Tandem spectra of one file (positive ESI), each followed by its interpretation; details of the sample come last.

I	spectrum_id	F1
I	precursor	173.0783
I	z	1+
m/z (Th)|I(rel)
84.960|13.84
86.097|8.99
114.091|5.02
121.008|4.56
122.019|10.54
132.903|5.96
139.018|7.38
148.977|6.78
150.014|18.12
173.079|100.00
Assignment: Formula: undetermined. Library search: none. Elutes at 0.2 min.

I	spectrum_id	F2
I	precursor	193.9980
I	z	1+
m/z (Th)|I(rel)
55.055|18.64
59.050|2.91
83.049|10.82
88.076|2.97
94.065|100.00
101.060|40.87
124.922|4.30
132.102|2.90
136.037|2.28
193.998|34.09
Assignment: Formula: undetermined. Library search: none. Elutes at 0.3 min.

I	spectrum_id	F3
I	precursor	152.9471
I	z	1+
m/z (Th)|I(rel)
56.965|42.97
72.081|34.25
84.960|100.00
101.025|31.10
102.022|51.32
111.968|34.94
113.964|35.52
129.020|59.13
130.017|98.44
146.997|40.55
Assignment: Formula: undetermined. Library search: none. Elutes at 0.2 min.

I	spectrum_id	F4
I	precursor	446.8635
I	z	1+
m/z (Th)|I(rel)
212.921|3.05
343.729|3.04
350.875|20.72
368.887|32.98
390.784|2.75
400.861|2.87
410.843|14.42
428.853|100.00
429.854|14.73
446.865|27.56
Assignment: Likely inorganic or metal-containing ion. Elutes at 0.2 min.

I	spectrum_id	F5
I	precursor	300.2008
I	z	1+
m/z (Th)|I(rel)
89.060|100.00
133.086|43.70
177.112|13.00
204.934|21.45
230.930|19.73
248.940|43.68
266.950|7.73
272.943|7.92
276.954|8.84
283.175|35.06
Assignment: Likely Hexaethylene glycol, OCCOCCOCCOCCOCCOCCO (C12H26O7, [M+NH4]+). Elutes at 0.2 min.
Structure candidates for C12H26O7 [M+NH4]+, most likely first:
  Hexaethylene glycol, OCCOCCOCCOCCOCCOCCO: 83%
  none of these: 17%
Peaks:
  283.175 C12H27O7+
  133.086 C6H13O3+ (*CCOCCOCCO)
  89.060 C4H9O2+ (*CCOCCO)

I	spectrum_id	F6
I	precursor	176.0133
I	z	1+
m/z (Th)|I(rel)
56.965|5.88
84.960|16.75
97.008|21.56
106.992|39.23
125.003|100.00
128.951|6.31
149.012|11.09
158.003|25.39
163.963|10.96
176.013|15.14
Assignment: Probably not a sample metabolite as such: calcium adduct ion, CaC6H6N3O+. Elutes at 0.1 min.

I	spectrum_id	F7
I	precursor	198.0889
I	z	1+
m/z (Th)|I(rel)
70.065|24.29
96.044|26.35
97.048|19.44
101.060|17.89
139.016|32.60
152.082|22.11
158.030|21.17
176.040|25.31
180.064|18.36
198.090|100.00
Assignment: Ion formula probably C8H17KNO2+. Another ion of the same compound would help confirm this. Elutes at 0.3 min.

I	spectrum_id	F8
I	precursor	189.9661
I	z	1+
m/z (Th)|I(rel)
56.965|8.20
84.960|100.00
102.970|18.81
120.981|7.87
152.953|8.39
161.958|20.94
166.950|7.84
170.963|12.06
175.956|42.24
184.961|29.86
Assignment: Likely inorganic or metal-containing ion. Elutes at 0.2 min.

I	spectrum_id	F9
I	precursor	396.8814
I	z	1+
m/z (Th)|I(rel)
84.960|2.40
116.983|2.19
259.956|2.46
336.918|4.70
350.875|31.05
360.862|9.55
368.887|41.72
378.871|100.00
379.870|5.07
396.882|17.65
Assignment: Likely inorganic or metal-containing ion. Elutes at 0.2 min.

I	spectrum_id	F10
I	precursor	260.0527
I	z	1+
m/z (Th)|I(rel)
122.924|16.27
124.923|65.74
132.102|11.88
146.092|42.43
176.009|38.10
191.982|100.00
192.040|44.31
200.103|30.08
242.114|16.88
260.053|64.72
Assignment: Likely inorganic or metal-containing ion. This scan alone may not settle the call. Elutes at 0.3 min.

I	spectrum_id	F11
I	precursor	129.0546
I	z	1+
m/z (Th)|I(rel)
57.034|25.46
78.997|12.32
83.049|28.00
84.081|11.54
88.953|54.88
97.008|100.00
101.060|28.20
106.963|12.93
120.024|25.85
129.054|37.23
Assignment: Precursor loses CO to 101.060, CH2O2 to 83.049. Small ions: 83.049 C5H7O+, 57.034 C3H5O+. Formula: undetermined. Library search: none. Elutes at 0.1 min.

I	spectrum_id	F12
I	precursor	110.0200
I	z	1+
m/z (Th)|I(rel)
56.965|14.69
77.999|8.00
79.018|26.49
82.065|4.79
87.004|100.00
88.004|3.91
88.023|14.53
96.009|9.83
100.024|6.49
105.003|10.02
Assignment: Probably not a sample metabolite as such: magnesium adduct ion, MgC2H4N3O+. This scan alone may not settle the call. Elutes at 0.1 min.

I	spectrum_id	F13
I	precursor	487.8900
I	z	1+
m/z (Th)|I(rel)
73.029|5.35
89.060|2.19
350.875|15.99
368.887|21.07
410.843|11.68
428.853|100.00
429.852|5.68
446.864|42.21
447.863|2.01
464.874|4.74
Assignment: Likely inorganic or metal-containing ion. Elutes at 0.1 min.

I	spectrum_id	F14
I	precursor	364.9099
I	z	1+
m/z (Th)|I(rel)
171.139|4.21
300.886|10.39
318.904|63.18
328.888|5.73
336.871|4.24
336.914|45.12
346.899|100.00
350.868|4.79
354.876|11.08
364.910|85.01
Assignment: Likely inorganic or metal-containing ion. Elutes at 0.2 min.

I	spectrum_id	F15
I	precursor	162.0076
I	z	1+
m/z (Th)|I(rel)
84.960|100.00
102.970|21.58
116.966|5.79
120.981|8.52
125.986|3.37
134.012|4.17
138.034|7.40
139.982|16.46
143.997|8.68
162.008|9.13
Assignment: Likely metal adduct ion. Elutes at 0.2 min.

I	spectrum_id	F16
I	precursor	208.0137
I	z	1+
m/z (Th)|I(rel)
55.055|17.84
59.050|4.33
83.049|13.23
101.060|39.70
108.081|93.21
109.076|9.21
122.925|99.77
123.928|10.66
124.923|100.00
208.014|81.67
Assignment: Likely inorganic or metal-containing ion. Elutes at 0.3 min.

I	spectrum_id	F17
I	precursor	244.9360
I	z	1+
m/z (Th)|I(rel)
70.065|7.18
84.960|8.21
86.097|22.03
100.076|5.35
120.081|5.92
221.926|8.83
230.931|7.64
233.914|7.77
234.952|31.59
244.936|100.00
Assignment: Likely inorganic or metal-containing ion. This scan alone may not settle the call. Elutes at 0.2 min.

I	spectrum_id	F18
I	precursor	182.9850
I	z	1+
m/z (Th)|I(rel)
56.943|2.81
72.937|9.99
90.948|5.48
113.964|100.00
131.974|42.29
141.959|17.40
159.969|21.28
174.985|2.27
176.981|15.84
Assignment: Likely inorganic or metal-containing ion. Elutes at 0.1 min.

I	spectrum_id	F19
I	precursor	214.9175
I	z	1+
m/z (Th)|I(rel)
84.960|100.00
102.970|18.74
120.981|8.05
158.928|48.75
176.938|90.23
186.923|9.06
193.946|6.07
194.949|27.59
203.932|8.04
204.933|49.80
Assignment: Likely inorganic or metal-containing ion. Elutes at 0.2 min.

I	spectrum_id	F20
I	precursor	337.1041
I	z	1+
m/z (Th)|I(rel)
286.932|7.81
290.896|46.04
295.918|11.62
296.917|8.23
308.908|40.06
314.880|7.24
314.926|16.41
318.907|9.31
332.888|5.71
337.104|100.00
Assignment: Ion formula C18H18NaO5+; adduct and structure open. Another ion of the same compound would help confirm this. Much of the strong signal is not assigned to this ion. Elutes at 0.1 min.

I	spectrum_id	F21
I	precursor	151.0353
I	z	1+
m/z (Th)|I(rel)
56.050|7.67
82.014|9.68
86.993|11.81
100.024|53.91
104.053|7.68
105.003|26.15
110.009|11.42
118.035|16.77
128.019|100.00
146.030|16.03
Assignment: Probably not a sample metabolite as such: magnesium adduct ion, MgC5H7N2O2+. Elutes at 0.3 min.

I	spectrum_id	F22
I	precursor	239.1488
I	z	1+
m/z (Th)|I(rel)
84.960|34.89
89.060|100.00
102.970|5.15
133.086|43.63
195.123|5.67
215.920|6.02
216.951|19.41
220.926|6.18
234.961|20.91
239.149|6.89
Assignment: Likely pentaethylene glycol, OCCOCCOCCOCCOCCO (C10H22O6, [M+H]+). Elutes at 0.1 min.
Structure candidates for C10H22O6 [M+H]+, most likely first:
  pentaethylene glycol, OCCOCCOCCOCCOCCO: 86%
  none of these: 14%
Peaks:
  239.149 C10H23O6+ precursor
  195.123 C8H19O5+
  133.086 C6H13O3+ (*CCOCCOCCO)
  89.060 C4H9O2+ (*CCOCCO)

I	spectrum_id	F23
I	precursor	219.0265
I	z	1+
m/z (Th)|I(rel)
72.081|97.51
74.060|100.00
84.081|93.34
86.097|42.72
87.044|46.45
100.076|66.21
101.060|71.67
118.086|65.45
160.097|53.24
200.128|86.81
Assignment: Small ions: 74.060 C3H8NO+. Formula: undetermined. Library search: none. Elutes at 0.3 min.

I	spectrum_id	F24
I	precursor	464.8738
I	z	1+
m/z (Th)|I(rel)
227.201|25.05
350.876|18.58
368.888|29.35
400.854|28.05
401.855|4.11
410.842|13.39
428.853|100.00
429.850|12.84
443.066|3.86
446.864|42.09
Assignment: Likely inorganic or metal-containing ion. Elutes at 0.2 min.

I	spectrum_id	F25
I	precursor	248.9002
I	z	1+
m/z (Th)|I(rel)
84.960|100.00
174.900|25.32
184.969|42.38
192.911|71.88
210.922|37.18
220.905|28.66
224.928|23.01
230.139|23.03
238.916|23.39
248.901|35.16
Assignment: Likely inorganic or metal-containing ion. Elutes at 0.2 min.

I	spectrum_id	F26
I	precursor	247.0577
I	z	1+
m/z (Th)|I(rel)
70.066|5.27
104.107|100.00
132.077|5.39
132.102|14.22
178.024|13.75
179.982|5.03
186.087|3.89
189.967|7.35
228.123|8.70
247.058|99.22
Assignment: Small ions: 70.066 C4H8N+. Formula: undetermined. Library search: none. Elutes at 0.3 min.

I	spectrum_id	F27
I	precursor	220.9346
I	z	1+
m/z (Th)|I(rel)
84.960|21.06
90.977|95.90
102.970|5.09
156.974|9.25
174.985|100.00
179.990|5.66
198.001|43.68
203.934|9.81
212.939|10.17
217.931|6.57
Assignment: Likely inorganic or metal-containing ion. Elutes at 0.2 min.

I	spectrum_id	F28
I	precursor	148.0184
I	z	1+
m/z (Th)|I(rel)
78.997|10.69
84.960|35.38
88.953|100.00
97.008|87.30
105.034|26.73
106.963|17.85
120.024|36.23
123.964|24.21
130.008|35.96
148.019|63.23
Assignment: Precursor loses H2O to 130.008, CO to 120.024. Formula: undetermined. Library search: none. Elutes at 0.2 min.

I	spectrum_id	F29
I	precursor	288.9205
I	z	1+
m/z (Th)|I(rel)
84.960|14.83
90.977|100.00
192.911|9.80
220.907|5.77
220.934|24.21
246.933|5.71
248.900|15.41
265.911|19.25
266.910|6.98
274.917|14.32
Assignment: Likely inorganic or metal-containing ion. Elutes at 0.1 min.

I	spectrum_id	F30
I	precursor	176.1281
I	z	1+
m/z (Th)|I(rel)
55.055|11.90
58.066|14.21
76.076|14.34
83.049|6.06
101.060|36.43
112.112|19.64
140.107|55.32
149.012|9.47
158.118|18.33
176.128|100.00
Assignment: [M+H]+ of C8H17NO3; best candidate, uncertain: 5-(2-hydroxypropylamino)pentanoic acid, CC(O)CNCCCCC(=O)O. Elutes at 0.3 min.
Structure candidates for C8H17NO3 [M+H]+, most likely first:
  5-(2-hydroxypropylamino)pentanoic acid, CC(O)CNCCCCC(=O)O: 64%
  none of these: 36%
Peaks:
  176.128 C8H18NO3+ precursor
  158.118 C8H16NO2+
  140.107 C8H14NO+
  112.112 C7H14N+
  101.060 C5H9O2+
  83.049 C5H7O+
  76.076 C3H10NO+
  58.066 C3H8N+
  55.055 C4H7+

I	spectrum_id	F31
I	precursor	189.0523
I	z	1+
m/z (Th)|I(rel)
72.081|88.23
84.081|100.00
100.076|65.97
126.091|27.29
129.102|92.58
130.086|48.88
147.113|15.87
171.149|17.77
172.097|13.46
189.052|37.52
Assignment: Small ions: 84.081 C5H10N+, 72.081 C4H10N+. Possible markers: 84.081 (lysine or pipecolate immonium). Formula: undetermined. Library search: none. Elutes at 0.3 min.

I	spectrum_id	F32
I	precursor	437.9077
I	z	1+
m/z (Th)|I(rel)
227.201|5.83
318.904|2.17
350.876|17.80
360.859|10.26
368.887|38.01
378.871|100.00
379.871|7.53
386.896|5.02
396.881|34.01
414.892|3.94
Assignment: Likely inorganic or metal-containing ion. Elutes at 0.2 min.

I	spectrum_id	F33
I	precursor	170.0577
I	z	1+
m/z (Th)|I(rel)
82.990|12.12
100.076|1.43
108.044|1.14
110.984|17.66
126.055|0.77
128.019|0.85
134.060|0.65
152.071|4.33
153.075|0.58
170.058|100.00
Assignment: Likely formula C6H13NO2 ([M+K]+, ion C6H13KNO2+). Another ion of the same compound would help confirm this. Elutes at 0.3 min.
Peaks:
  170.058 C6H13KNO2+ precursor
  110.984 C3H4KO2+
  100.076 C5H10NO+
  82.990 C2H4KO+

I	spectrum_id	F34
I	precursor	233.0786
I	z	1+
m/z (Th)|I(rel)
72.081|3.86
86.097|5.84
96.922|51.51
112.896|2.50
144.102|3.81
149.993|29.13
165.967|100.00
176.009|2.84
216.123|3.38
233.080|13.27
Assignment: Ion formula probably C11H14NaO4+. Another ion of the same compound would help confirm this. Much of the strong signal is not assigned to this ion. Elutes at 0.3 min.

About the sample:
Organism or sample type: Homo sapiens
Mass spectrometer: Q Exactive
Study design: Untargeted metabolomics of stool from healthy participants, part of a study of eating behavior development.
Material: stool
Extract: ethanol-water (9:1)
Clinical group: healthy
Method: C18 RP-UHPLC, Q Exactive, positive mode
Project: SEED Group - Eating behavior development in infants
